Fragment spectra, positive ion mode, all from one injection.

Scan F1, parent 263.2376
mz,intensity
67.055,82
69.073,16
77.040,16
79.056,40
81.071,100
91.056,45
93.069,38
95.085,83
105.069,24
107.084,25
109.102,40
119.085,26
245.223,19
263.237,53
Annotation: Composition C18H31O+; not identified further. Likely class: Fatty Acyls. Confidence 1.00. tR 426 s.
Peaks:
67.055: C5H7+
77.040: C6H5+
79.056: C6H7+
81.071: C6H9+
91.056: C7H7+
93.069: C7H9+
95.085: C7H11+
105.069: C8H9+
109.102: C8H13+
119.085: C9H11+
263.237: precursor

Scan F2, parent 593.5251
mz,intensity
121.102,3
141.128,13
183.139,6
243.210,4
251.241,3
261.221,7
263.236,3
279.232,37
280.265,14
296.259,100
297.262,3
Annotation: Formula candidates: C36H69N2O4+ (score 0.36, explains 93%). tR 426 s.

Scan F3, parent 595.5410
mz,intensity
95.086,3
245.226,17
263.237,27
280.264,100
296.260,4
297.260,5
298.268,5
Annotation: Ion formula probably C36H71N2O4+. Confidence 0.65. tR 426 s.
Peaks:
245.226: C18H29+
263.237: C18H31O+
280.264: C18H34NO+
296.260: C18H34NO2+
297.260: C22H33+

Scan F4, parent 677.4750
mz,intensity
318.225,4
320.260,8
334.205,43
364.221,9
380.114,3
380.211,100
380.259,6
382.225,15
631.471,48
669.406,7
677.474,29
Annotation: Neutral losses: CH2O2 to 631.471. Formula candidates: C38H65N2O8+ (score 0.28, explains 89%). tR 427 s.

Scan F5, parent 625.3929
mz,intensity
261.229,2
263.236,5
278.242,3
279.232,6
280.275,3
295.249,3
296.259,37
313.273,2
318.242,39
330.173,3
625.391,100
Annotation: Ion formula probably C32H58NaO10+. Another ion of the same compound would help confirm this. Confidence 0.73. tR 429 s.
Peaks:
313.273: C19H37O3+
625.391: precursor

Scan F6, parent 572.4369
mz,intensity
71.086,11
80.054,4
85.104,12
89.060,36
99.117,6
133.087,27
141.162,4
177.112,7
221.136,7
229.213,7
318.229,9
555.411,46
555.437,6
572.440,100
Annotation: Ion C28H62NO10+, likely [M+NH4]+ of C28H58O10; structure open. Confidence 0.80. tR 429 s.
Structure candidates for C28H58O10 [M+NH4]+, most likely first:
CCCCCCCCCCOCCOCCOCCOCCOCCOCCOCCOCCOCCO, p=0.46
none of these, p=0.54
Peaks:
71.086: C5H11+
89.060: C4H9O2+
99.117: C7H15+
133.087: C6H13O3+
177.112: C8H17O4+
555.411: C28H59O10+ loss of NH3
572.440: precursor

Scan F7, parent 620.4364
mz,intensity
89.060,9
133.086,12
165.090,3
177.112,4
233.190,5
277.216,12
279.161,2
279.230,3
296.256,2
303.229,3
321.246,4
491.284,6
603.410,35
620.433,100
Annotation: Tentatively Igepal CA, CC(C)(C)CC(C)(C)c1ccc(OCCOCCOCCOCCOCCOCCOCCOCCOCCO)cc1 or a related isomer (C32H58O10, [M+NH4]+). Likely class: Benzene and substituted derivatives. Confidence 0.52. tR 429 s.
Structure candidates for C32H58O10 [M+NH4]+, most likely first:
Igepal CA, CC(C)(C)CC(C)(C)c1ccc(OCCOCCOCCOCCOCCOCCOCCOCCOCCO)cc1, p=0.41
CCCCCCCCc1ccc(OCCOCCOCCOCCOCCOCCOCCOCCOCCO)cc1, p=0.08
none of these, p=0.51
Peaks:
89.060: C4H9O2+
133.086: C6H13O3+
165.090: C10H13O2+
177.112: C8H17O4+
233.190: C16H25O+
277.216: C18H29O2+
279.161: C16H23O4+
491.284: C24H43O10+
603.410: C32H59O10+ loss of NH3
620.433: precursor

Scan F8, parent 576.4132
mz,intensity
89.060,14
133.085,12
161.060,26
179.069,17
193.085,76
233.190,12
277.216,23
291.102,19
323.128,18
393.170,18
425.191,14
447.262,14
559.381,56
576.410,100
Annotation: Tentatively Anapoe-X-114, CC(C)(C)CC(C)(C)c1ccc(OCCOCCOCCOCCOCCOCCOCCOCCO)cc1 or a related isomer (C30H54O9, [M+NH4]+). Likely class: Benzene and substituted derivatives. Confidence 0.51. tR 430 s.
Structure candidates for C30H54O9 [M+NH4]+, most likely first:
Anapoe-X-114, CC(C)(C)CC(C)(C)c1ccc(OCCOCCOCCOCCOCCOCCOCCOCCO)cc1, p=0.41
CCCCCCCCc1ccc(OCCOCCOCCOCCOCCOCCOCCOCCO)cc1, p=0.06
none of these, p=0.53
Peaks:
89.060: C4H9O2+
133.085: C6H13O3+
161.060: C10H9O2+
179.069: C10H11O3+
193.085: C11H13O3+
233.190: C16H25O+
277.216: C18H29O2+
447.262: C22H39O9+
559.381: C30H55O9+ loss of NH3
576.410: precursor

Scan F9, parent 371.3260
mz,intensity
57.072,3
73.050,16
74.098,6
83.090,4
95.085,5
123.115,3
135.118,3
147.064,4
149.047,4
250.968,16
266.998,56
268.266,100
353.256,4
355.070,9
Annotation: Ion formula probably C21H43N2O3+. Confidence 0.69. tR 431 s.
Peaks:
95.085: C7H11+
268.266: C17H34NO+

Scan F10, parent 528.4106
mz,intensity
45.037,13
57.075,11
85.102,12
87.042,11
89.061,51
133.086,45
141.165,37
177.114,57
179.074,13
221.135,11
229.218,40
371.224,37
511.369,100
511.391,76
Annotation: Low-mass fragments fit 141.165 C10H21+, 89.061 C4H9O2+, 85.102 C6H13+. Often a marker: 89.061 (polyethylene glycol unit); isomers are possible. tR 431 s.

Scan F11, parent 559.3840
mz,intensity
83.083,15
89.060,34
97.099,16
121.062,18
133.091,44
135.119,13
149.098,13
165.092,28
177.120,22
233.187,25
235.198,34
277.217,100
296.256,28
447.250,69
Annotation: Composition C30H55O9+; not identified further. Another ion of the same compound would help confirm this. tR 431 s.

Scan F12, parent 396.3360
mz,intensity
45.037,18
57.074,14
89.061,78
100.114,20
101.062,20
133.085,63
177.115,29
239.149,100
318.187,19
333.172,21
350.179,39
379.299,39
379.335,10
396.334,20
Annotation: Ion C20H46NO6+, likely [M+NH4]+ of C20H42O6; structure open. This scan alone may not settle the call. Confidence 0.75. tR 432 s.
Structure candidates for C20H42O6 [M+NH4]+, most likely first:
2-[2-[2-[2-(2-decoxyethoxy)ethoxy]ethoxy]ethoxy]ethanol, CCCCCCCCCCOCCOCCOCCOCCOCCO, p=0.33
CC(C)CCCCCCCOCCOCCOCCOCCOCCO, p=0.05
none of these, p=0.62
Peaks:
89.061: C4H9O2+
133.085: C6H13O3+
239.149: C10H23O6+
396.334: precursor

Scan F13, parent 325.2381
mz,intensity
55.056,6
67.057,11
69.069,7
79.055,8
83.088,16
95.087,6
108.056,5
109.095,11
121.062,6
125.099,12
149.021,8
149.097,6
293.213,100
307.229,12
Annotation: Tentatively the lipid FA 18:3;O2 methyl ester (C19H32O4, [M+H]+). Confidence 0.62. tR 432 s.
Peaks:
69.069: C5H9+
79.055: C6H7+
95.087: C7H11+
149.097: C10H13O+
293.213: C18H29O3+ loss of CH4O
307.229: C19H31O3+ loss of H2O

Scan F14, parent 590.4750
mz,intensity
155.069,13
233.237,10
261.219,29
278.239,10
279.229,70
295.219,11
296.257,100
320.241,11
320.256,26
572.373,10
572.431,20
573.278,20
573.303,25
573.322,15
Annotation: No confident match or formula. tR 432 s.

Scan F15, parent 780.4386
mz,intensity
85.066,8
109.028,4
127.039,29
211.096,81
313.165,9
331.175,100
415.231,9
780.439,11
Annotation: Ion C37H66NO16+, likely [M+NH4]+ of C37H62O16; structure open. Likely class: Saccharolipids. Confidence 0.99. tR 432 s.
Structure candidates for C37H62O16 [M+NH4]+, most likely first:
CC(C)CC(=O)OC1C(CO)OC(OC2(CO)OC(CO)C(OC(=O)CC(C)C)C2OC(=O)CC(C)C)C(OC(=O)CC(C)C)C1OC(=O)CC(C)C, p=0.28
CC(C)CC(=O)OCC1OC(COC(=O)CC(C)C)(OC2OC(CO)C(OC(=O)CC(C)C)C(OC(=O)CC(C)C)C2OC(=O)CC(C)C)C(O)C1O, p=0.09
CC(C)CC(=O)OCC1OC(CO)(OC2OC(CO)C(OC(=O)CC(C)C)C(O)C2OC(=O)CC(C)C)C(OC(=O)CC(C)C)C1OC(=O)CC(C)C, p=0.05
CC(C)CC(=O)OCC1OC(OC2(CO)OC(COC(=O)CC(C)C)C(OC(=O)CC(C)C)C2OC(=O)CC(C)C)C(OC(=O)CC(C)C)C(O)C1O, p=0.04
none of these, p=0.54
Peaks:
85.066: C5H9O+
127.039: C6H7O3+
211.096: C11H15O4+
313.165: C16H25O6+
331.175: C16H27O7+
780.439: precursor

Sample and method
Source given for the study: unidentified soil organisms
Mass spectrometer: TripleTOF 5600
Method: positive mode, TripleTOF 5600
Material: soil
Title: Nitrogen deposition soil samples
Repository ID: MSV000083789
